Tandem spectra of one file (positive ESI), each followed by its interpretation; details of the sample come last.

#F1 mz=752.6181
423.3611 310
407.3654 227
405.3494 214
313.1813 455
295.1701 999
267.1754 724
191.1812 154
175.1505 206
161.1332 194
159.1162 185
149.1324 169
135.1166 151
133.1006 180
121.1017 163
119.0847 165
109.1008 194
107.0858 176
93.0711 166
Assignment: By mass alone: 161.1332 C12H17+, 149.1324 C11H17+, 135.1166 C10H15+, 121.1017 C9H13+, 109.1008 C8H13+, 107.0858 C8H11+, 93.0711 C7H9+. It comes off at 1082 s.

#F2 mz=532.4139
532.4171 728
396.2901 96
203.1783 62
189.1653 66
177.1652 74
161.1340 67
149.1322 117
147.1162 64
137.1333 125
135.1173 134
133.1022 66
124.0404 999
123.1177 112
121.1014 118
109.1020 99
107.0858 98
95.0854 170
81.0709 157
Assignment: By mass alone: 149.1322 C11H17+, 137.1333 C10H17+, 135.1173 C10H15+, 133.1022 C10H13+, 124.0404 C6H6NO2+, 123.1177 C9H15+, 121.1014 C9H13+, 109.1020 C8H13+, 107.0858 C8H11+, 95.0854 C7H11+, 81.0709 C6H9+. It comes off at 1088 s.

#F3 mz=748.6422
423.3598 440
215.1804 456 C16H23+
201.1649 443 C15H21+
177.1645 427 C13H21+
175.1477 466 C13H19+
161.1341 717
159.1194 604
149.1333 576 C11H17+
147.1177 653 C11H15+
145.1009 481 C11H13+
135.1172 870 C10H15+
133.1015 471 C10H13+
121.1010 507 C9H13+
109.1020 999 C8H13+
107.0871 461
105.0695 446 C8H9+
95.0856 572 C7H11+
93.0704 439 C7H9+
Assignment: Best ion formula, uncertain: C46H86NO6+. It comes off at 1063 s.

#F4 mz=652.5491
618.5135 117
617.5078 358
600.5013 74
599.5007 300 C39H67O4+ (loss of 2 H2O + NH3)
340.2880 137
339.2867 999 C21H39O3+
337.2697 50
336.2600 80
335.2564 698 C21H35O3+
262.2207 47
261.2191 597
243.2102 210 C18H27+
233.2259 47 C17H29+
163.1440 108
149.1336 55 C11H17+
135.1134 55
121.0998 69
95.0850 81 C7H11+
Assignment: Best ion formula, uncertain: C39H74NO6+. It comes off at 1031 s.

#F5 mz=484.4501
484.4531 806 precursor
467.4219 529 C33H55O+ (loss of NH3)
467.3894 343
231.2096 478 C17H27+
217.1955 452 C16H25+
205.1990 341
203.1788 390 C15H23+
191.1801 440 C14H23+
189.1668 477
163.1489 603 C12H19+
149.1340 999
137.1354 730
135.1186 772
123.1180 648 C9H15+
121.1013 573 C9H13+
109.1012 669 C8H13+
95.0861 821 C7H11+
81.0703 332 C6H9+
Assignment: Best ion formula, uncertain: C33H58NO+. It comes off at 1102 s.

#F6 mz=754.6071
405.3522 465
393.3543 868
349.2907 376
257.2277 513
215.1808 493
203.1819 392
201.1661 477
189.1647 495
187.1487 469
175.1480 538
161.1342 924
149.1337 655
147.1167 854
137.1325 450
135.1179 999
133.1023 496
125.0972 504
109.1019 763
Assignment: By mass alone: 149.1337 C11H17+, 147.1167 C11H15+, 137.1325 C10H17+, 135.1179 C10H15+, 133.1023 C10H13+, 125.0972 C8H13O+, 109.1019 C8H13+. It comes off at 1103 s.

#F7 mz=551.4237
551.4288 999 precursor
269.2274 372 C20H29+
267.2114 283 C20H27+
205.1588 307 C14H21O+
203.1788 665 C15H23+
177.1637 984 C13H21+
175.1475 287 C13H19+
171.1189 280
157.1000 319 C12H13+
147.1185 389
145.0993 336
137.1324 253 C10H17+
135.1168 276 C10H15+
133.1015 369 C10H13+
121.1010 467 C9H13+
119.0862 480 C9H11+
109.1019 374 C8H13+
95.0871 364
Assignment: Best ion formula, uncertain: C40H55O+. Class: Prenol lipids. It comes off at 1071 s.

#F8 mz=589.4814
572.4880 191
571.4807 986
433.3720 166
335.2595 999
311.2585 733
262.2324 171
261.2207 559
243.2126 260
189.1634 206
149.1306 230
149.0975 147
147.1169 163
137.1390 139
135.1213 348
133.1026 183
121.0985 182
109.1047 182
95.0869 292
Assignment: Best ion formula, uncertain: C37H65O5+. This ion alone may not settle the call. It comes off at 1102 s.

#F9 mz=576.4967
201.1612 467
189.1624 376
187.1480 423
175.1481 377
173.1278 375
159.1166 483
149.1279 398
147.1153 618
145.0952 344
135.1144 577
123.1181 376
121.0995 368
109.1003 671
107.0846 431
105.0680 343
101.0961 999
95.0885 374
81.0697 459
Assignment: Best ion formula, uncertain: C36H66NO4+. It comes off at 1038 s.

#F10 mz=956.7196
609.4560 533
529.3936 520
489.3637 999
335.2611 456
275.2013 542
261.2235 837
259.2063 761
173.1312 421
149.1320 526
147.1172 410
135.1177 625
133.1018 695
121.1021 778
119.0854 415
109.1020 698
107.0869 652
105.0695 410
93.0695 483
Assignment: By mass alone: 147.1172 C11H15+, 135.1177 C10H15+, 133.1018 C10H13+, 121.1021 C9H13+, 119.0854 C9H11+, 109.1020 C8H13+, 105.0695 C8H9+, 93.0695 C7H9+. It comes off at 1099 s.

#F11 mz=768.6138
441.3732 999 C30H49O2+
407.3708 482
325.2910 335 C24H37+
217.1978 198
203.1801 512 C15H23+
201.1663 195
191.1796 216 C14H23+
187.1487 243 C14H19+
161.1334 266 C12H17+
159.1178 287 C12H15+
149.1344 343
147.1178 277 C11H15+
135.1173 340 C10H15+
133.1011 257 C10H13+
121.1006 249 C9H13+
109.1014 248 C8H13+
107.0858 330 C8H11+
95.0867 206 C7H11+
Assignment: C48H82NO6+; most likely C48H78O6 as [M+NH4]+. No structure assigned. It comes off at 1091 s.

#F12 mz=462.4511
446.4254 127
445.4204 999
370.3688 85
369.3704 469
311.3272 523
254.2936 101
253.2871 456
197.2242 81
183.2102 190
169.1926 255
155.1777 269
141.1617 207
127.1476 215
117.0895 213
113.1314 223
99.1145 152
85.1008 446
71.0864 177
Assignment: By mass alone: 127.1476 C9H19+, 113.1314 C8H17+, 85.1008 C6H13+, 71.0864 C5H11+. It comes off at 1033 s.

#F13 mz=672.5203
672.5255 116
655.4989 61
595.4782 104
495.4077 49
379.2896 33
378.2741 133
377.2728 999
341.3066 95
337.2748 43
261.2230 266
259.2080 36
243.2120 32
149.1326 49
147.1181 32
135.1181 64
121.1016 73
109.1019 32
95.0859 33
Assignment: Ion formula C41H70NO6+; adduct and structure open. Much of the strong signal is not assigned to this ion. It comes off at 1105 s.

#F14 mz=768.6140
441.3821 448
405.3507 570 C30H45+
275.2018 584 C18H27O2+
189.1625 467 C14H21+
187.1498 444
175.1474 770 C13H19+
163.1496 472
161.1329 436 C12H17+
149.1307 677
147.1163 559 C11H15+
145.1014 518 C11H13+
135.1162 999 C10H15+
133.1018 444 C10H13+
109.0999 854 C8H13+
107.0839 558
95.0856 450 C7H11+
93.0705 696 C7H9+
81.0699 437 C6H9+
Assignment: Best ion formula, uncertain: C48H82NO6+. It comes off at 1055 s.

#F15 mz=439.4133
439.4144 720 precursor
423.4200 131
397.4019 73 C26H53O2+ (loss of C2H2O)
380.3969 223
379.3947 999 C26H51O+ (loss of C2H4O2)
361.3821 142 C26H49+ (loss of C2H6O3)
199.2051 50 C13H27O+
179.1816 35
151.1445 37
141.1270 241 C9H17O+
137.1315 36
123.1165 99 C9H15+
111.1165 89 C8H15+
109.1014 59 C8H13+
97.1006 74 C7H13+
95.0865 74 C7H11+
83.0850 48 C6H11+
81.0696 42 C6H9+
Assignment: Best ion formula, uncertain: C28H55O3+. It comes off at 1061 s.

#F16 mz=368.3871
352.3656 184
351.3614 999 C24H47O+ (loss of NH3)
334.3593 103
333.3516 587 C24H45+ (loss of H2O + NH3)
263.2890 83
179.1821 61
153.1670 76
151.1478 102 C11H19+
139.1491 59 C10H19+
137.1324 194 C10H17+
125.1357 75
123.1168 387 C9H15+
111.1141 165
109.1019 505 C8H13+
97.1008 338 C7H13+
95.0861 505 C7H11+
83.0851 308 C6H11+
81.0705 135 C6H9+
Assignment: C24H50NO+; most likely C24H46O as [M+NH4]+. No structure assigned. It comes off at 1072 s.
Structure candidates for C24H46O [M+NH4]+, most likely first: CCCCCCCCC=CCCCCCCCCCCCCC(C)=O (in silico) 0.17; CC(=O)CCCCCCCCCCCCCCCCCCC=C(C)C (in silico) 0.03; not listed 0.80

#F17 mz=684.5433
589.4985 154
394.2649 126
393.2604 732
377.2668 540
356.2863 173
355.2835 999 C21H39O4+
313.2748 153 C19H37O3+
277.2167 756 C18H29O2+
261.2218 781 C18H29O+
259.1993 125
243.2088 194 C18H27+
241.1820 126 C17H23N+•
151.1107 136 C10H15O+
149.1318 152 C11H17+
139.1105 146 C9H15O+
135.1172 130 C10H15+
109.1018 132 C8H13+
95.0831 137
Assignment: Best ion formula, uncertain: C39H74NO8+. It comes off at 1065 s.

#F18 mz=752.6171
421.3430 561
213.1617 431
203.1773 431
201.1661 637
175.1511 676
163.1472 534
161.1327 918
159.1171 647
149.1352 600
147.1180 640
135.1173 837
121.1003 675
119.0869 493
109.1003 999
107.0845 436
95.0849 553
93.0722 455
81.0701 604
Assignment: By mass alone: 161.1327 C12H17+, 159.1171 C12H15+, 147.1180 C11H15+, 135.1173 C10H15+, 81.0701 C6H9+. It comes off at 1048 s.

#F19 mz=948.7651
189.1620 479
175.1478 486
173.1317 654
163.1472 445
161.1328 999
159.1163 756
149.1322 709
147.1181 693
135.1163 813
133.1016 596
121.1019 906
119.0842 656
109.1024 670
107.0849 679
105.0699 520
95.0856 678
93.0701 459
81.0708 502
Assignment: By mass alone: 161.1328 C12H17+, 159.1163 C12H15+, 149.1322 C11H17+, 147.1181 C11H15+, 135.1163 C10H15+, 133.1016 C10H13+, 121.1019 C9H13+, 109.1024 C8H13+, 105.0699 C8H9+, 95.0856 C7H11+, 93.0701 C7H9+, 81.0708 C6H9+. It comes off at 1062 s.

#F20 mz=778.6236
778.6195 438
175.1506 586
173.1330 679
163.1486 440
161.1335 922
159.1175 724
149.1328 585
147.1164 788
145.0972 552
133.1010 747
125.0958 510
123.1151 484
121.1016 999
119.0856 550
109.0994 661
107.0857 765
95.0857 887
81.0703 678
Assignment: By mass alone: 173.1330 C13H17+, 163.1486 C12H19+, 161.1335 C12H17+, 159.1175 C12H15+, 149.1328 C11H17+, 147.1164 C11H15+, 133.1010 C10H13+, 121.1016 C9H13+, 119.0856 C9H11+, 107.0857 C8H11+, 95.0857 C7H11+, 81.0703 C6H9+. It comes off at 1073 s.

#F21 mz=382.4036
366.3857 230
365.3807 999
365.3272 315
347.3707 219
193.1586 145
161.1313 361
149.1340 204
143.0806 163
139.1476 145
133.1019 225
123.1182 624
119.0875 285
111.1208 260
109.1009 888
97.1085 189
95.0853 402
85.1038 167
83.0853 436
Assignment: Best ion formula, uncertain: C25H52NO+. It comes off at 1107 s.

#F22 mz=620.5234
603.5021 170 C38H67O5+ (loss of NH3)
586.5032 167
585.4930 999
337.2750 338 C21H37O3+
335.2607 596
326.2773 50
325.2765 721 C23H35N+•
323.2588 387 C20H35O3+
317.2499 55 C21H33O2+
261.2225 288 C18H29O+
251.2384 54 C17H31O+
243.2097 86 C18H27+
149.1347 59
135.1177 83 C10H15+
121.1033 81
109.1027 68
95.0856 79 C7H11+
81.0708 65 C6H9+
Assignment: Ion formula C38H70NO5+; adduct and structure open. Class: Glycerolipids. It comes off at 1109 s.

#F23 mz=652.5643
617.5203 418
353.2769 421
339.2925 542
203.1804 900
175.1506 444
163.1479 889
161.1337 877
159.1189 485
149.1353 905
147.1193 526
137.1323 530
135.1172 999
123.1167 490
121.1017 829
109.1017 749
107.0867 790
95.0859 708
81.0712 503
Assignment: By mass alone: 163.1479 C12H19+, 161.1337 C12H17+, 137.1323 C10H17+, 135.1172 C10H15+, 123.1167 C9H15+, 121.1017 C9H13+, 109.1017 C8H13+, 107.0867 C8H11+, 95.0859 C7H11+. It comes off at 1094 s.

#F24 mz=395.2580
395.2584 603 precursor
215.1428 557 C15H19O+ (loss of C11H16O2)
191.1427 999 C13H19O+
187.1479 318 C14H19+
179.1064 296 C11H15O2+
177.1262 293 C12H17O+
175.1138 344
165.1263 481 C11H17O+
163.1111 316 C11H15O+
161.0954 461 C11H13O+
157.1003 556 C12H13+
145.1003 674 C11H13+
137.0961 322 C9H13O+
133.1009 375 C10H13+
119.0851 579 C9H11+
107.0854 294 C8H11+
105.0701 481 C8H9+
95.0496 572 C6H7O+
Assignment: Best ion formula, uncertain: C26H35O3+. It comes off at 1067 s.

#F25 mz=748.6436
423.3659 671
283.2419 513 C21H31+
215.1799 704 C16H23+
213.1669 546
201.1644 616 C15H21+
187.1495 674 C14H19+
175.1535 471
173.1331 472 C13H17+
161.1308 550
159.1175 840 C12H15+
149.1329 622 C11H17+
147.1188 999
145.1016 598 C11H13+
135.1186 815
121.1033 490
109.1035 539
107.0861 920 C8H11+
95.0859 730 C7H11+
Assignment: C46H86NO6+; most likely C46H82O6 as [M+NH4]+. No structure assigned. It comes off at 1095 s.

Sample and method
Source: Euphorbia cyparissias
MS platform: Maxis II q-TOF
Preparation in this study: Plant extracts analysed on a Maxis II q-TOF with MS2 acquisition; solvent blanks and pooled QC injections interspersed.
Dataset: Various plant parts
Tags: Euphorbia, LC-MS
